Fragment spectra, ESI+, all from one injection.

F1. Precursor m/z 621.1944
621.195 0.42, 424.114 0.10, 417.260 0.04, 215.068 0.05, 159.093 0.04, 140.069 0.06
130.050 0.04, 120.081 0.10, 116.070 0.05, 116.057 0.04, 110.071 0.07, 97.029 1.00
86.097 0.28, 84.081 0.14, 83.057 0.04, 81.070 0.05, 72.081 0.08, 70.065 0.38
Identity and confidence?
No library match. Formula: undetermined. Small ions: 110.071 C5H8N3+, 86.097 C5H12N+, 84.081 C5H10N+, 81.070 C6H9+, 72.081 C4H10N+, 70.065 C4H8N+. Commonly read as 86.097 (leucine or isoleucine immonium), 70.065 (proline immonium), though other structures fit. RT 208 s.

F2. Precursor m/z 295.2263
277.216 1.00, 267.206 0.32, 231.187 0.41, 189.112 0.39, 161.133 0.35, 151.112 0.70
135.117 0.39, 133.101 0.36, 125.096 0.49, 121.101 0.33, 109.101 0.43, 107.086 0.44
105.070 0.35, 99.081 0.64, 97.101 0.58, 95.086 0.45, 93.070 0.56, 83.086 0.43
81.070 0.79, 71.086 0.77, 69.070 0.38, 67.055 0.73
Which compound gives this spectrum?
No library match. Formula: undetermined. Neutral losses: H2O to 277.216. Small ions: 161.133 C12H17+, 135.117 C10H15+, 133.101 C10H13+, 121.101 C9H13+, 109.101 C8H13+, 107.086 C8H11+, 105.070 C8H9+, 97.101 C7H13+, 95.086 C7H11+, 93.070 C7H9+, 83.086 C6H11+, 81.070 C6H9+, 71.086 C5H11+, 69.070 C5H9+, 67.055 C5H7+. RT 206 s.

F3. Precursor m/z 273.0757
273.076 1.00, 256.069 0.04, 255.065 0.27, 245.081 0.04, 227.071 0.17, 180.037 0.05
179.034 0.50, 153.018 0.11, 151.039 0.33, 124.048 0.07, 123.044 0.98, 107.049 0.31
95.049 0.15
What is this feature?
Tentatively BIDD:ER0071, O=C1c2c(O)cc(O)cc2OCC1c1ccc(O)cc1 (C15H12O5, [M+H]+). Likely class: Isoflavonoids. RT 206 s.
Peak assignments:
95.049: C6H7O+
107.049: C7H7O+
123.044: C7H7O2+
151.039: C8H7O3+
153.018: C7H5O4+
179.034: C9H7O4+ (loss of C6H6O)
227.071: C14H11O3+ (loss of CH2O2)
245.081: C14H13O4+ (loss of CO)
255.065: C15H11O4+ (loss of H2O)
273.076: precursor
Chance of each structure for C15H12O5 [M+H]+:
BIDD:ER0071, O=C1c2c(O)cc(O)cc2OCC1c1ccc(O)cc1, p=53%
6-Hydroxydihydrodaidzein, O=C1c2cc(O)c(O)cc2OCC1c1ccc(O)cc1, p=18%
8-Hydroxydihydrodaidzein, O=C1c2ccc(O)c(O)c2OCC1c1ccc(O)cc1, p=5%
7,8-dihydroxy-3-(4-hydroxyphenyl)-3,4-dihydrochromen-2-one, O=C1Oc2c(ccc(O)c2O)CC1c1ccc(O)cc1, p=4%
not listed, p=20%

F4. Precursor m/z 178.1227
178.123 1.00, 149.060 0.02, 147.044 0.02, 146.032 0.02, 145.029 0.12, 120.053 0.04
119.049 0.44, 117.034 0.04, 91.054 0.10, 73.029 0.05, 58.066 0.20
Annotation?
C11H16NO+; most likely C11H16NO as [M]+. No structure assigned. A better scan would help confirm this. RT 207 s.
Peak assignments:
58.066: C3H8N+
91.054: C7H7+ (loss of C4H9NO)
119.049: C8H7O+ (loss of C3H9N)
178.123: precursor
Chance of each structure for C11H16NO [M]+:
(3-formylphenyl)methyl-trimethylazanium, C[N+](C)(C)Cc1cccc(C=O)c1, p=23%
trimethyl(phenacyl)azanium, C[N+](C)(C)CC(=O)c1ccccc1, p=13%
(2-formylphenyl)methyl-trimethylazanium, C[N+](C)(C)Cc1ccccc1C=O, p=8%
(4-formylphenyl)methyl-trimethylazanium, C[N+](C)(C)Cc1ccc(C=O)cc1, p=3%
not listed, p=53%

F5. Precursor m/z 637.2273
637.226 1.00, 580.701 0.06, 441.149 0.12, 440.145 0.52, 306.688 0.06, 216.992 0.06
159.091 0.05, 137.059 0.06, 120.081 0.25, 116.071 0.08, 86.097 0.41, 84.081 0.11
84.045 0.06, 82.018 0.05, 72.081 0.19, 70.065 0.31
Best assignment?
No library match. Formula: undetermined. Small ions: 159.091 C10H11N2+, 116.071 C5H10NO2+, 86.097 C5H12N+, 84.081 C5H10N+, 84.045 C4H6NO+, 72.081 C4H10N+, 70.065 C4H8N+. Commonly read as 86.097 (leucine or isoleucine immonium), 84.081 (lysine or pipecolate immonium), 70.065 (proline immonium), though other structures fit. RT 208 s.

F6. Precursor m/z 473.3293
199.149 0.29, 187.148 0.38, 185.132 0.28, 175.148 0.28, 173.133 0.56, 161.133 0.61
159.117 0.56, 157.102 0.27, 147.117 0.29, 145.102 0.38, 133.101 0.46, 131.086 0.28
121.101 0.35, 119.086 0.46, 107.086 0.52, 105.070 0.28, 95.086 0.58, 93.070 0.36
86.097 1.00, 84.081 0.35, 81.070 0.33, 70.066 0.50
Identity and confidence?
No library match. Formula: undetermined. Small ions: 173.133 C13H17+, 161.133 C12H17+, 159.117 C12H15+, 157.102 C12H13+, 147.117 C11H15+, 145.102 C11H13+, 133.101 C10H13+, 131.086 C10H11+, 121.101 C9H13+, 119.086 C9H11+, 107.086 C8H11+, 105.070 C8H9+, 95.086 C7H11+, 93.070 C7H9+, 86.097 C5H12N+, 84.081 C5H10N+, 81.070 C6H9+, 70.066 C4H8N+. Commonly read as 86.097 (leucine or isoleucine immonium), 84.081 (lysine or pipecolate immonium), 70.066 (proline immonium), though other structures fit. RT 205 s.

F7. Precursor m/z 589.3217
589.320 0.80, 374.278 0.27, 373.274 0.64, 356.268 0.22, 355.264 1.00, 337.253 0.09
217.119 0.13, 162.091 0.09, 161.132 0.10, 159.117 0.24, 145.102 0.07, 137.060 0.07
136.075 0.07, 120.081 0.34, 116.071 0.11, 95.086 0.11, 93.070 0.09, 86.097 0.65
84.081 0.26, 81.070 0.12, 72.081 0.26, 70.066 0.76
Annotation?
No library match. Formula: undetermined. Small ions: 161.132 C12H17+, 159.117 C12H15+, 145.102 C11H13+, 116.071 C5H10NO2+, 95.086 C7H11+, 93.070 C7H9+, 86.097 C5H12N+, 84.081 C5H10N+, 81.070 C6H9+, 72.081 C4H10N+, 70.066 C4H8N+. Commonly read as 86.097 (leucine or isoleucine immonium), 84.081 (lysine or pipecolate immonium), 70.066 (proline immonium), though other structures fit. RT 205 s.

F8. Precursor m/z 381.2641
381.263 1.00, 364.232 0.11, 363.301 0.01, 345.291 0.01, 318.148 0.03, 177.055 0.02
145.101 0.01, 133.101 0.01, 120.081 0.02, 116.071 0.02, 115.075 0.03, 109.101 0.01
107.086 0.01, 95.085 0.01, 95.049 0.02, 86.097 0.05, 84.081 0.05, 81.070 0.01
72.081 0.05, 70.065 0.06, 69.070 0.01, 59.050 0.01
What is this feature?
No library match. Formula: undetermined. Small ions: 145.101 C11H13+, 133.101 C10H13+, 116.071 C5H10NO2+, 109.101 C8H13+, 107.086 C8H11+, 95.085 C7H11+, 86.097 C5H12N+, 84.081 C5H10N+, 81.070 C6H9+, 72.081 C4H10N+, 70.065 C4H8N+, 69.070 C5H9+, 59.050 C3H7O+. Commonly read as 86.097 (leucine or isoleucine immonium), 84.081 (lysine or pipecolate immonium), 70.065 (proline immonium), though other structures fit. RT 207 s.

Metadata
Species: Mus musculus
MS platform: Q Exactive
Preparation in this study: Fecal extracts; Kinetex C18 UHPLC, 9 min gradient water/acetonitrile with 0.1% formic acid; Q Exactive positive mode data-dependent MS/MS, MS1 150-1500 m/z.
Strain: C57BL/6N
Method: C18 UHPLC, Q Exactive, positive mode
Material: feces
Dataset: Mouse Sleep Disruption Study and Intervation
